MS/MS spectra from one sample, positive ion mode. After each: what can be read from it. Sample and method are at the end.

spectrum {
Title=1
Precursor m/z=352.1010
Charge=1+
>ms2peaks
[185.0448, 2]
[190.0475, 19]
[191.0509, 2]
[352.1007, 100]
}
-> C14H19NNaO8+; most likely C14H19NO8 as [M+Na]+. No structure assigned. Estimated probability 0.71. tR 73 s.
Structure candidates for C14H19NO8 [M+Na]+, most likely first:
  0.10 Lithospermoside, N#CC=C1C=CC(O)C(O)C1OC1OC(CO)C(O)C(O)C1O
  0.90 none of these
Assigned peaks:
  185.0448 C8H9O5+
  190.0475 C8H9NNaO3+
  352.1007 precursor

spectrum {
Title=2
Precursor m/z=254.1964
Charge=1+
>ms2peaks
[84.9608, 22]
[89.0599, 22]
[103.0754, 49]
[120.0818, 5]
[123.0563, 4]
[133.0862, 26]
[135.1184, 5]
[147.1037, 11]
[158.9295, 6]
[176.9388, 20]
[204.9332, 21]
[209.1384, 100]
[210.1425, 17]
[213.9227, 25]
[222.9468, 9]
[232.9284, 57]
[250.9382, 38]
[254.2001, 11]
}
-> Ion formula probably C11H28NO5+. A better scan would help confirm this. Much of the strong signal is not assigned to this ion. tR 77 s.

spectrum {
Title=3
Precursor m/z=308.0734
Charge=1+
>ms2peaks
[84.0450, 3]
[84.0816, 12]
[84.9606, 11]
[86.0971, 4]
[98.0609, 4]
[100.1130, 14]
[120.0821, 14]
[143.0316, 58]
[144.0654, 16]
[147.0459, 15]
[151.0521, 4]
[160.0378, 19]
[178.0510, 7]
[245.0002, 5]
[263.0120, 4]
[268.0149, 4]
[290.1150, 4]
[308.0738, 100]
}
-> Fragments with one fitting formula: 144.0654 C6H10NO3+, 100.1130 C6H14N+, 98.0609 C5H8NO+, 86.0971 C5H12N+, 84.0816 C5H10N+, 84.0450 C4H6NO+. Possible markers: 84.0816 (lysine or pipecolate immonium). tR 81 s.

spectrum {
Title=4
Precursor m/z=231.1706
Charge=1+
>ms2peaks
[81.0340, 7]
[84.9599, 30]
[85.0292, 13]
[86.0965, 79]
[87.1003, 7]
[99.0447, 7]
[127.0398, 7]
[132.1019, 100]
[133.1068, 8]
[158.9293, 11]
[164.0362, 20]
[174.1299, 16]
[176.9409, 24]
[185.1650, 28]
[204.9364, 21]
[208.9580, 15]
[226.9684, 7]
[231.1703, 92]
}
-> C11H23N2O3+; most likely C11H22N2O3 as [M+H]+. No structure assigned. Estimated probability 0.84. tR 70 s.
Structure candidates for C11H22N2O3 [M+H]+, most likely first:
  0.21 2-(5-aminopentanoylamino)-4-methylpentanoic acid, CC(C)CC(NC(=O)CCCCN)C(=O)O
  0.06 Valylleucine, CC(C)CC(NC(=O)C(N)C(C)C)C(=O)O
  0.73 none of these
Assigned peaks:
  81.0340 C5H5O+
  85.0292 C4H5O2+
  86.0965 C5H12N+
  99.0447 C5H7O2+
  127.0398 C6H7O3+
  132.1019 C6H14NO2+
  185.1650 C10H21N2O+
  231.1703 precursor

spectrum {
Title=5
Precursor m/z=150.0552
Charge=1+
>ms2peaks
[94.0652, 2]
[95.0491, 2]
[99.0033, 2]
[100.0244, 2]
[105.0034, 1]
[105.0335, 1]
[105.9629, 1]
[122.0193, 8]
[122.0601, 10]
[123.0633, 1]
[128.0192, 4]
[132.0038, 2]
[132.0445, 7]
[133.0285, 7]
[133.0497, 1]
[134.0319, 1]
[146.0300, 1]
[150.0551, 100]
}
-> C8H8NO2+; most likely C8H7NO2 as [M+H]+. No structure assigned. Estimated probability 0.78. tR 74 s.
Assigned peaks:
  94.0652 C6H8N+
  95.0491 C6H7O+
  105.0335 C7H5O+
  122.0601 C7H8NO+
  132.0445 C8H6NO+
  133.0285 C8H5O2+
  150.0551 precursor

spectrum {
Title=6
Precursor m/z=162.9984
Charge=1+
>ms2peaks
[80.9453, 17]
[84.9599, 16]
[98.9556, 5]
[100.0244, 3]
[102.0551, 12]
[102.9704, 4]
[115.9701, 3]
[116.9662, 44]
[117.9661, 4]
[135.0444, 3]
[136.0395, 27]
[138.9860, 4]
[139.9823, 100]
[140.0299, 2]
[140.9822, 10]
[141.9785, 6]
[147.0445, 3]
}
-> Likely inorganic or metal-containing ion. Estimated probability 0.80. tR 75 s.

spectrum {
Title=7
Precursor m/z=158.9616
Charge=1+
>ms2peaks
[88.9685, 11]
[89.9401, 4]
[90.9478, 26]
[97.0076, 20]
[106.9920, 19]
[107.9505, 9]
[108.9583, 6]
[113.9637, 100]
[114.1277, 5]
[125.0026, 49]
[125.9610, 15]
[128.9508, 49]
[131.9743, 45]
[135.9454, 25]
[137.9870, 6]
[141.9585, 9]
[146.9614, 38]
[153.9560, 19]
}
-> Likely inorganic or metal-containing ion. Estimated probability 0.80. tR 71 s.

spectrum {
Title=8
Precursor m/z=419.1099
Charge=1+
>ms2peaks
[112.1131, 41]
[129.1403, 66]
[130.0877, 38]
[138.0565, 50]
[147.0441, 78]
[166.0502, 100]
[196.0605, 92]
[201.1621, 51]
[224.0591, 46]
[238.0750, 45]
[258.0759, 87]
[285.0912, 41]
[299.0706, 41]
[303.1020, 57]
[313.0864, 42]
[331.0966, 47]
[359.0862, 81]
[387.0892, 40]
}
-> Likely calcium adduct ion: CaC16H24N2O7Na+. Estimated probability 0.59. tR 72 s.

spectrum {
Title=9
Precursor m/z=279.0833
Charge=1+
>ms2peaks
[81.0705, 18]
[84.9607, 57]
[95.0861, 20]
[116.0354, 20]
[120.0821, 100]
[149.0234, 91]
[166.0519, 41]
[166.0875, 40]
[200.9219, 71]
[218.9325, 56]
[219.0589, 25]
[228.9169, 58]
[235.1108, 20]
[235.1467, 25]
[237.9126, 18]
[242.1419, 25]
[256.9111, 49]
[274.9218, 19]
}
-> Fragments with one fitting formula: 95.0861 C7H11+, 81.0705 C6H9+. tR 71 s.

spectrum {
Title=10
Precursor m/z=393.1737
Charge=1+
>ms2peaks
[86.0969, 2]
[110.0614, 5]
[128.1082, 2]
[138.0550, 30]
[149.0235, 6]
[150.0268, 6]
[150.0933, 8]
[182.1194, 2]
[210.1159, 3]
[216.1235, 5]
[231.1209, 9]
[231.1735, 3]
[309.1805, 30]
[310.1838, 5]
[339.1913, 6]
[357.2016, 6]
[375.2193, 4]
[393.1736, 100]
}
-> Ion formula probably C15H30NaO10+. A better scan would help confirm this. tR 76 s.

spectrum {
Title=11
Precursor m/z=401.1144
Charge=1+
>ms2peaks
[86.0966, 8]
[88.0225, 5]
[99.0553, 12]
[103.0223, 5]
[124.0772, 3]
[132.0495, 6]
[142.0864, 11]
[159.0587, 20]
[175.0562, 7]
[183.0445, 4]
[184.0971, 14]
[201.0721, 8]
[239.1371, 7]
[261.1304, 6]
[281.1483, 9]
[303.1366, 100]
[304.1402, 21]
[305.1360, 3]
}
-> [M+H]+ of C13H25N2O8PS; best candidate, uncertain: S-acetylphosphopantotheine, CC(=O)SCCNC(=O)CCNC(=O)C(O)C(C)(C)COP(=O)(O)O. Likely class: Carboxylic acids and derivatives. Estimated probability 0.68. tR 81 s.
Structure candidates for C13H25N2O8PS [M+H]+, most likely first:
  0.68 S-acetylphosphopantotheine, CC(=O)SCCNC(=O)CCNC(=O)C(O)C(C)(C)COP(=O)(O)O
  0.32 none of these
Assigned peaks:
  86.0966 C5H12N+
  88.0225 C3H6NS+
  99.0553 C4H7N2O+
  103.0223 C4H7OS+
  142.0864 C7H12NO2+
  159.0587 C6H11N2OS+
  184.0971 C9H14NO3+
  303.1366 C13H23N2O4S+

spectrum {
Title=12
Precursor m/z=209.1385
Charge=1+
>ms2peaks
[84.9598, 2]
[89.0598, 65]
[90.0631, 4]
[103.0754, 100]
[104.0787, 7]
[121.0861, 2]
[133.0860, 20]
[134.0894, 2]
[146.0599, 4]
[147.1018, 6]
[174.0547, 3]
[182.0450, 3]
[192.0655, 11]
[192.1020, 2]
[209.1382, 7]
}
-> [M+H]+ of C9H20O5; best candidate, uncertain: COCCOCCOCCOCCO. Estimated probability 0.68. tR 80 s.
Structure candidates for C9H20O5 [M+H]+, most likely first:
  0.68 COCCOCCOCCOCCO
  0.32 none of these
Assigned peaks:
  89.0598 C4H9O2+
  103.0754 C5H11O2+
  133.0860 C6H13O3+
  147.1018 C7H15O3+
  209.1382 precursor

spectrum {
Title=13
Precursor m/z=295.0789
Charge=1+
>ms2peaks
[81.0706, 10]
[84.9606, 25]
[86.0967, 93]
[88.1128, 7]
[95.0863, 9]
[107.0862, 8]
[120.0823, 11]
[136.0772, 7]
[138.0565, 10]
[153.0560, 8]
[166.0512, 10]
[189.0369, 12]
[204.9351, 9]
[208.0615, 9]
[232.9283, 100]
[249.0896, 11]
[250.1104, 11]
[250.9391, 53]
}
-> Likely inorganic or metal-containing ion. A better scan would help confirm this. Estimated probability 0.78. tR 78 s.

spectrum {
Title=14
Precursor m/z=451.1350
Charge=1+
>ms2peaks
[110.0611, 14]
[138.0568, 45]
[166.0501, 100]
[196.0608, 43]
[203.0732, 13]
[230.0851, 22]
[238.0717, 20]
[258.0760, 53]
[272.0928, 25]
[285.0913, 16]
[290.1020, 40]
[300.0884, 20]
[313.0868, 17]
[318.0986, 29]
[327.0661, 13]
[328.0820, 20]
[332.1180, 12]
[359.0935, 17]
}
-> Ion formula probably C20H23N2O10+. Estimated probability 0.59. tR 74 s.
Assigned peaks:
  110.0611 C6H8NO+
  166.0501 C8H8NO3+
  196.0608 C9H10NO4+
  203.0732 C15H9N+•
  230.0851 C16H10N2+•
  238.0717 C11H12NO5+
  258.0760 C14H12NO4+
  272.0928 C15H14NO4+
  285.0913 C8H17N2O9+
  290.1020 C15H16NO5+
  300.0884 C16H14NO5+
  313.0868 C9H17N2O10+
  318.0986 C16H16NO6+
  328.0820 C17H14NO6+

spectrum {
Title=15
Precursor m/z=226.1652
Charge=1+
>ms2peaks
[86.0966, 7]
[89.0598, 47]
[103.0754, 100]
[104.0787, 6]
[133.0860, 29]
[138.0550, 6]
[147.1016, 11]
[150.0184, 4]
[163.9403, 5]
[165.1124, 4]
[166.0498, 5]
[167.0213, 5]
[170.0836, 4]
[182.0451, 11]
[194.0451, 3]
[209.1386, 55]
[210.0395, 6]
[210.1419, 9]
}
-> [M+NH4]+ of C9H20O5, probably COCCOCCOCCOCCO. Estimated probability 0.80. tR 78 s.
Structure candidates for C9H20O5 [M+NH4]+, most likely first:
  0.80 COCCOCCOCCOCCO
  0.20 none of these
Assigned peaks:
  89.0598 C4H9O2+
  103.0754 C5H11O2+ (*CCOCCOC)
  133.0860 C6H13O3+
  147.1016 C7H15O3+ (*CCOCCOCCOC)
  209.1386 C9H21O5+

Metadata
Source: Zea mays
MS platform: Q-Exactive
Preparation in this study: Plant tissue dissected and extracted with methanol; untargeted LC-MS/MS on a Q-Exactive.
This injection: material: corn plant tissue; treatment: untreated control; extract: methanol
Title: Corn-Bacillus Interaction V
Tags: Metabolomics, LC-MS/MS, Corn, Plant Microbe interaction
